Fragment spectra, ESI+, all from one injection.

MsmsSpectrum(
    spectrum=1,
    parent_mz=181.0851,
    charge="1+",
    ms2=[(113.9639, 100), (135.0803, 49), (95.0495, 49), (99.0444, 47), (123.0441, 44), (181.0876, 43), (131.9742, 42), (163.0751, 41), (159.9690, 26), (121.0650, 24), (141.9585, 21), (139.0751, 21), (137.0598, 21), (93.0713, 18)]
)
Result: Ion formula probably C10H13O3+. Retention time: 47 s.
Annotated peaks: m/z 95.0495 C6H7O+ (C4H6O2 lost); m/z 99.0444 C5H7O2+ (C5H6O lost); m/z 121.0650 C8H9O+ (C2H4O2 lost); m/z 123.0441 C7H7O2+ (C3H6O lost); m/z 137.0598 C8H9O2+ (C2H4O lost); m/z 139.0751 C8H11O2+ (C2H2O lost); m/z 163.0751 C10H11O2+ (H2O lost); m/z 181.0876 precursor

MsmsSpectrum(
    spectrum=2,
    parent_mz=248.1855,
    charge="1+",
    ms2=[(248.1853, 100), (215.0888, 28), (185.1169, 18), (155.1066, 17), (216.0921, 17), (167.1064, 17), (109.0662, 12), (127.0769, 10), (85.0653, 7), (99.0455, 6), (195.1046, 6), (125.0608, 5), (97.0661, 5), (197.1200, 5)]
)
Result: Ion formula probably C12H26NO4+. This scan alone may not settle the call. Retention time: 48 s.

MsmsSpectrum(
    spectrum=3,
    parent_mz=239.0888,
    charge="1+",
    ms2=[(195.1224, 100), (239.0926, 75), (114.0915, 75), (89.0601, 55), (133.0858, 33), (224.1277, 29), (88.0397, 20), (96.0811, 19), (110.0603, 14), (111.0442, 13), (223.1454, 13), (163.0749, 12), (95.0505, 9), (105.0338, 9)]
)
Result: By mass alone: 111.0442 C6H7O2+, 110.0603 C6H8NO+, 96.0811 C6H10N+, 89.0601 C4H9O2+, 88.0397 C3H6NO2+. No formula scored well. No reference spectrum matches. Retention time: 49 s.

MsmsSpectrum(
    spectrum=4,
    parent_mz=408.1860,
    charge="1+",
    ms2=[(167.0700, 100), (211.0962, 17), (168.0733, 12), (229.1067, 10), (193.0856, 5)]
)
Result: [M+NH4]+ of C17H26O10; a weak lead is COc1cc(CC(O)CO)cc(OC)c1OC1OC(CO)C(O)C(O)C1O or something close to it. Retention time: 50 s.
Annotated peaks: m/z 167.0700 C9H11O3+; m/z 193.0856 C11H13O3+; m/z 211.0962 C11H15O4+ (C6H15NO6 lost); m/z 229.1067 C11H17O5+ (C6H13NO5 lost)
Candidates for C17H26O10 [M+NH4]+, with the chance of each: 0.53 COc1cc(CC(O)CO)cc(OC)c1OC1OC(CO)C(O)C(O)C1O; 0.10 Todatriol glucoside, COc1cc(CC(O)COC2OC(CO)C(O)C(O)C2O)cc(O)c1OC; 0.06 COc1cc(CC(O)COC2OC(CO)C(O)C(O)C2O)cc(OC)c1O; 0.31 none of these

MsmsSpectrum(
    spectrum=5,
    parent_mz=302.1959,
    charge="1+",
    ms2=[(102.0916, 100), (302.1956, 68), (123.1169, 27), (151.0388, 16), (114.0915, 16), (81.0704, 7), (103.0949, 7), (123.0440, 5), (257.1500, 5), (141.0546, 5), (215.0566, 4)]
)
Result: Likely CC1(C)CC(OC(=O)CCC(=O)O)CC(C)(C)N1CCO (C15H27NO5, [M+H]+). Retention time: 52 s.
Annotated peaks: m/z 81.0704 C6H9+; m/z 102.0916 C5H12NO+; m/z 114.0915 C6H12NO+ (C9H16O4 lost); m/z 123.0440 C7H7O2+ (C8H21NO3 lost); m/z 123.1169 C9H15+ (C6H13NO5 lost); m/z 141.0546 C7H9O3+ (C8H19NO2 lost); m/z 151.0388 C8H7O3+ (C7H21NO2 lost); m/z 302.1956 precursor
Candidates for C15H27NO5 [M+H]+, with the chance of each: 0.70 CC1(C)CC(OC(=O)CCC(=O)O)CC(C)(C)N1CCO; 0.30 none of these

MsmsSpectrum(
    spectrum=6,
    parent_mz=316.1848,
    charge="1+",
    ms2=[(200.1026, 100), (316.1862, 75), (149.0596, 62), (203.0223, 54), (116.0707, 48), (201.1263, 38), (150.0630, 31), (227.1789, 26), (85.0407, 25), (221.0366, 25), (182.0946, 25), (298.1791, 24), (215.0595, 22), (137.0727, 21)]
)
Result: By mass alone: 116.0707 C5H10NO2+. No formula scored well. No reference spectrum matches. Retention time: 54 s.

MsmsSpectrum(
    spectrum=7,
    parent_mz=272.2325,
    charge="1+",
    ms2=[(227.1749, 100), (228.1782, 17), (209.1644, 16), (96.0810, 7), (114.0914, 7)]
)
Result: Mass differences fit C2H7N to 227.1749. Ranked ion formulas (unconfirmed): C14H30N3O2+ (75% of fragment height). If right, neutral C14H29N3O2, [M+H]+. Under C14H30N3O2+: fragment formulas: 227.1749 C12H23N2O2+, 209.1644 C12H21N2O+, 114.0914 C6H12NO+, 96.0810 C6H10N+. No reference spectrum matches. Retention time: 54 s.

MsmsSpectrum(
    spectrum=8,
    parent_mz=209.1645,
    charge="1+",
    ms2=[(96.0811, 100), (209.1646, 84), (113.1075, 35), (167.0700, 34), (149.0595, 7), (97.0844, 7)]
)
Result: Ion formula probably C12H21N2O+. Retention time: 54 s.
Annotated peaks: m/z 96.0811 C6H10N+ (C6H11NO lost); m/z 113.1075 C6H13N2+ (C6H8O lost); m/z 209.1646 precursor

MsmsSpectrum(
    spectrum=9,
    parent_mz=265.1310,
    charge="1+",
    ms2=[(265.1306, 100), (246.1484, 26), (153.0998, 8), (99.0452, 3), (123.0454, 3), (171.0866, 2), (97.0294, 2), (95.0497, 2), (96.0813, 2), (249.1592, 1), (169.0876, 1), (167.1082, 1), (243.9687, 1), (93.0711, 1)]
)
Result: Ion formula probably C12H22KN2O2+. Another ion of the same compound would help confirm this. Retention time: 55 s.

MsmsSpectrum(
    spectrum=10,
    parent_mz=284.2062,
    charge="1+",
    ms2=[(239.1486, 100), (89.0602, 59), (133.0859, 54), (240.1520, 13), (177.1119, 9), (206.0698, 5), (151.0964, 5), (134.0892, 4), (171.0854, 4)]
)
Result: Tentatively 3,6,9,12,15-Pentaoxaheptadecan-1-ol, CCOCCOCCOCCOCCOCCO (C12H26O6, [M+NH4]+). Class: Organooxygen compounds. Retention time: 59 s.
Annotated peaks: m/z 89.0602 C4H9O2+ (C8H21NO4 lost); m/z 133.0859 C6H13O3+ (C6H17NO3 lost); m/z 151.0964 C6H15O4+ (C6H15NO2 lost); m/z 239.1486 C10H23O6+ (C2H7N lost)
Candidates for C12H26O6 [M+NH4]+, with the chance of each: 0.54 3,6,9,12,15-Pentaoxaheptadecan-1-ol, CCOCCOCCOCCOCCOCCO; 0.46 none of these

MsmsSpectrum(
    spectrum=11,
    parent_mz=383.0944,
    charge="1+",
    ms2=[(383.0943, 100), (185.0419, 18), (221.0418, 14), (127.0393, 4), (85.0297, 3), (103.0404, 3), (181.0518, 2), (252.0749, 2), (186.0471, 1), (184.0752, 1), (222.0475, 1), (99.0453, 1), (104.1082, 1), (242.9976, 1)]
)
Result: Likely Benzoic acid + 1O, 2MeO, O-Hex, COc1cc(C(=O)OC2OC(CO)C(O)C(O)C2O)cc(OC)c1O or a close isomer (C15H20O10, [M+Na]+). Class: Tannins. Retention time: 62 s.
Annotated peaks: m/z 127.0393 C6H7O3+; m/z 185.0419 C6H10NaO5+ (C9H10O5 lost); m/z 221.0418 C9H10NaO5+ (C6H10O5 lost); m/z 383.0943 precursor
Candidates for C15H20O10 [M+Na]+, with the chance of each: 0.13 Benzoic acid + 1O, 2MeO, O-Hex, COc1cc(C(=O)OC2OC(CO)C(O)C(O)C2O)cc(OC)c1O; 0.04 Glucosyringic acid, COc1cc(C(=O)O)cc(OC)c1OC1OC(CO)C(O)C(O)C1O; 0.83 none of these

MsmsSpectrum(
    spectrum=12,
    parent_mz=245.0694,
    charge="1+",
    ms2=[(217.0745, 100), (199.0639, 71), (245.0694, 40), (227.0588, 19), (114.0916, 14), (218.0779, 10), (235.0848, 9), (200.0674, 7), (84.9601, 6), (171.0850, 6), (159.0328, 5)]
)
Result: Likely metal adduct ion. Retention time: 62 s.

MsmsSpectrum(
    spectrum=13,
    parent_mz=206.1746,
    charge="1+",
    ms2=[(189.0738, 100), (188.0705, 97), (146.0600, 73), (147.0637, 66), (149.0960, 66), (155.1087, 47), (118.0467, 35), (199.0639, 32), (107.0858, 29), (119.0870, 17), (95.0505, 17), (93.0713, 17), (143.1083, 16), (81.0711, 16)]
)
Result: Ion formula probably C10H24NO3+. Much of the strong signal is not assigned to this ion. Retention time: 63 s.

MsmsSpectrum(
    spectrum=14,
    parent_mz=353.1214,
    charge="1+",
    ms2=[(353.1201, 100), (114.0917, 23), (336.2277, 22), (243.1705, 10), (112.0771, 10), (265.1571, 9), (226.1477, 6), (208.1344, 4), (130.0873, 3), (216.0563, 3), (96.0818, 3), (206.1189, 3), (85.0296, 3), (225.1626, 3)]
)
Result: By mass alone: 114.0917 C6H12NO+. No formula scored well. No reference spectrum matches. Retention time: 64 s.

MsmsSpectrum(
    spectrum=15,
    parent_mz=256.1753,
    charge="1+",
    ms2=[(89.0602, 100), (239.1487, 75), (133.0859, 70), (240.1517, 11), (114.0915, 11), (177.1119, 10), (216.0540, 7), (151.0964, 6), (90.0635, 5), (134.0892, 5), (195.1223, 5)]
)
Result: Likely pentaethylene glycol, OCCOCCOCCOCCOCCO (C10H22O6, [M+NH4]+). Retention time: 65 s.
Annotated peaks: m/z 89.0602 C4H9O2+ (C6H17NO4 lost); m/z 133.0859 C6H13O3+ (C4H13NO3 lost); m/z 151.0964 C6H15O4+ (C4H11NO2 lost); m/z 177.1119 C8H17O4+ (C2H9NO2 lost); m/z 195.1223 C8H19O5+ (C2H7NO lost); m/z 239.1487 C10H23O6+ (NH3 lost)
Candidates for C10H22O6 [M+NH4]+, with the chance of each: 0.89 pentaethylene glycol, OCCOCCOCCOCCOCCO; 0.11 none of these

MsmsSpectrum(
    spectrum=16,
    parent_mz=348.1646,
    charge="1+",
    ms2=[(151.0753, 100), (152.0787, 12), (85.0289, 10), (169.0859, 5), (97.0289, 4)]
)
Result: By mass alone: 85.0289 C4H5O2+. No formula scored well. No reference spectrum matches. Retention time: 65 s.

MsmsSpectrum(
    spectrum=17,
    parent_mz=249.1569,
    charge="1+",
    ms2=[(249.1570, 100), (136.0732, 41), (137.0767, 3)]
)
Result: The ion is C12H22N2NaO2+. Retention time: 65 s.
Annotated peaks: m/z 136.0732 C6H11NNaO+ (C6H11NO lost); m/z 249.1570 precursor

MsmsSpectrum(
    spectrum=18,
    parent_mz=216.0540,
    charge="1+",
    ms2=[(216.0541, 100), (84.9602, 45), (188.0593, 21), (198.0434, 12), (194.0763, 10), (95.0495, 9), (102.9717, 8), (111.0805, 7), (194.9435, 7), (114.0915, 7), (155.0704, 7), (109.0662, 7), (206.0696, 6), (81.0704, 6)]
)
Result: Mass differences fit H2O to 198.0434, CO to 188.0593. By mass alone: 155.0704 C8H11O3+, 111.0805 C7H11O+, 95.0495 C6H7O+, 81.0704 C6H9+. No formula scored well. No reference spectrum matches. Retention time: 67 s.

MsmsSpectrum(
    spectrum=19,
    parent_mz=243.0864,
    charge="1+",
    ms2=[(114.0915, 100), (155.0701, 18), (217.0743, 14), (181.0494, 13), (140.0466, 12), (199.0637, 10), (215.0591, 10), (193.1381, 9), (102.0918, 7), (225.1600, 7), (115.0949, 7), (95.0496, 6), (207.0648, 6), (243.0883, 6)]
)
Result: The ion is C11H15O6+. This scan alone may not settle the call. Much of the strong signal is not assigned to this ion. Retention time: 69 s.

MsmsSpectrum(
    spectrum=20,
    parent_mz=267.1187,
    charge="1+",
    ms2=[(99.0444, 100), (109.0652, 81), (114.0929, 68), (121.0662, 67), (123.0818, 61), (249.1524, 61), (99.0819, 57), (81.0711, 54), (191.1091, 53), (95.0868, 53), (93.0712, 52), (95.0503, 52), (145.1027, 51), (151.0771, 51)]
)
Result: By mass alone: 109.0652 C7H9O+, 99.0444 C5H7O2+. No formula scored well. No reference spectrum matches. Retention time: 69 s.

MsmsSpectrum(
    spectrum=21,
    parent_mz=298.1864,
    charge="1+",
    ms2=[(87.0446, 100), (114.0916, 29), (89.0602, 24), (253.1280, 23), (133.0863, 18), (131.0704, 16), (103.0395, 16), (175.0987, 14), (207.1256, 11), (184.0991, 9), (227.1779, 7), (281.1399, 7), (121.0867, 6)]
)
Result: Ion formula probably C12H28NO7+. Retention time: 70 s.
Annotated peaks: m/z 87.0446 C4H7O2+; m/z 89.0602 C4H9O2+; m/z 103.0395 C4H7O3+ (C8H21NO4 lost); m/z 121.0867 C5H13O3+ (C7H15NO4 lost); m/z 131.0704 C6H11O3+ (C6H17NO4 lost); m/z 133.0863 C6H13O3+ (C6H15NO4 lost); m/z 207.1256 C12H17NO2+•; m/z 253.1280 C10H21O7+ (C2H7N lost)

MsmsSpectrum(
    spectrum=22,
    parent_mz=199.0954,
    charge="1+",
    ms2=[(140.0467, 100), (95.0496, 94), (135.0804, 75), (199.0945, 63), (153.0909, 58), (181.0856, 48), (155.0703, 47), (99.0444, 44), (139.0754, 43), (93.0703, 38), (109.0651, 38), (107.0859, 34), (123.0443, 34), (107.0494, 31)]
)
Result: Mass differences fit H2O to 181.0856, CH2O2 to 153.0909, C2H4O2 to 139.0754. By mass alone: 155.0703 C8H11O3+, 123.0443 C7H7O2+, 109.0651 C7H9O+, 107.0859 C8H11+, 107.0494 C7H7O+, 99.0444 C5H7O2+, 95.0496 C6H7O+, 93.0703 C7H9+. No formula scored well. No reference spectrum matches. Retention time: 71 s.

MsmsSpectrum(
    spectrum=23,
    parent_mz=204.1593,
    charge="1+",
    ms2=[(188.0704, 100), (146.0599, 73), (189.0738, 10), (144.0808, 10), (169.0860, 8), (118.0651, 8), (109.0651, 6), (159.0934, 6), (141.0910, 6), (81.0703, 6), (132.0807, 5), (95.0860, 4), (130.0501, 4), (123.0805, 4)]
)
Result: Ion formula probably C10H22NO3+. This scan alone may not settle the call. Much of the strong signal is not assigned to this ion. Retention time: 72 s.

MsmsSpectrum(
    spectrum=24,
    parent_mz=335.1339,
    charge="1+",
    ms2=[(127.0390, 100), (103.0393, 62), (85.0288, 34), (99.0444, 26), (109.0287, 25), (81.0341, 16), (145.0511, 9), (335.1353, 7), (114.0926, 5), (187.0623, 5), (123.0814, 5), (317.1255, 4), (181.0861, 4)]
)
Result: Ion C14H23O9+, likely [M+H]+ of C14H22O9; structure open. Retention time: 73 s.
Annotated peaks: m/z 81.0341 C5H5O+; m/z 85.0288 C4H5O2+; m/z 99.0444 C5H7O2+; m/z 103.0393 C4H7O3+; m/z 109.0287 C6H5O2+; m/z 127.0390 C6H7O3+; m/z 181.0861 C10H13O3+ (C4H10O6 lost); m/z 335.1353 precursor

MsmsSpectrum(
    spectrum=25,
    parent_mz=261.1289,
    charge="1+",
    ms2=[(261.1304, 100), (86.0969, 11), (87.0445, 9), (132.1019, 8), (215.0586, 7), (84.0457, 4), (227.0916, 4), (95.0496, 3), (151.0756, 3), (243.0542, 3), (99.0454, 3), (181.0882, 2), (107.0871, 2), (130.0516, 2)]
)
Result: By mass alone: 95.0496 C6H7O+, 87.0445 C4H7O2+, 86.0969 C5H12N+. No formula scored well. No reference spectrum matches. Retention time: 75 s.

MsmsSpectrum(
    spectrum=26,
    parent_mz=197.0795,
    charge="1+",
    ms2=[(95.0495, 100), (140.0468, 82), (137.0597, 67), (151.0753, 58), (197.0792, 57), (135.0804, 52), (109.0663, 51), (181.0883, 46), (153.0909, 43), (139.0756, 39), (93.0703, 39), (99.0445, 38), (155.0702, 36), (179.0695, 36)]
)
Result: Mass differences fit C2H2O to 155.0702, CO2 to 153.0909, CH2O2 to 151.0753, C2H4O2 to 137.0597. By mass alone: 155.0702 C8H11O3+, 99.0445 C5H7O2+, 95.0495 C6H7O+, 93.0703 C7H9+. No formula scored well. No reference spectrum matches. Retention time: 75 s.

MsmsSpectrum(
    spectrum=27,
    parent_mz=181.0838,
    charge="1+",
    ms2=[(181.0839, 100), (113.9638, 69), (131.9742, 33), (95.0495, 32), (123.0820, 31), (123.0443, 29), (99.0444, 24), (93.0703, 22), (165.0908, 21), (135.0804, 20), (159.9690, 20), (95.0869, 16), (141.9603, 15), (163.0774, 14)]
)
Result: Ion formula probably C8H14NaO3+. The call may need more than this one scan. Retention time: 76 s.

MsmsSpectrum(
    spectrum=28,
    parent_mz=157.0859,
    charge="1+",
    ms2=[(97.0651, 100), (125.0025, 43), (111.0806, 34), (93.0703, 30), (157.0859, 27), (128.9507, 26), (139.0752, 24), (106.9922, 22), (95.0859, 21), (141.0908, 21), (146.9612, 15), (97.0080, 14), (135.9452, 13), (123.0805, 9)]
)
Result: Ion C8H13O3+, likely [M+H]+ of C8H12O3; structure open. Retention time: 76 s.
Annotated peaks: m/z 93.0703 C7H9+ (CH2O2 + H2O lost); m/z 95.0859 C7H11+ (CH2O3 lost); m/z 97.0651 C6H9O+ (C2H4O2 lost); m/z 111.0806 C7H11O+ (CH2O2 lost); m/z 139.0752 C8H11O2+ (H2O lost); m/z 157.0859 precursor

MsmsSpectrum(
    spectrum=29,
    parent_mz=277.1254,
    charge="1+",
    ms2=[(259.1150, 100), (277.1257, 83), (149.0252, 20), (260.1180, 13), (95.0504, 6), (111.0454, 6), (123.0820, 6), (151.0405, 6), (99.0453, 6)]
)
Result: Ion formula probably C10H22NaO7+. Another ion of the same compound would help confirm this. Retention time: 79 s.
Annotated peaks: m/z 259.1150 C10H20NaO6+ (H2O lost); m/z 277.1257 precursor

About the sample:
Source given for the study: Bike
MS platform: Q Exactive
Preparation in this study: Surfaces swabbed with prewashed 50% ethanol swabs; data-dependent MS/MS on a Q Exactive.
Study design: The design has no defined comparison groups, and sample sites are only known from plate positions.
Setting: bike and helmet surfaces
Material: swab of bike, helmet or lock surface
Extract: 50% ethanol swab
Study: Wide MS Course Human Habitat Group 1
Accession: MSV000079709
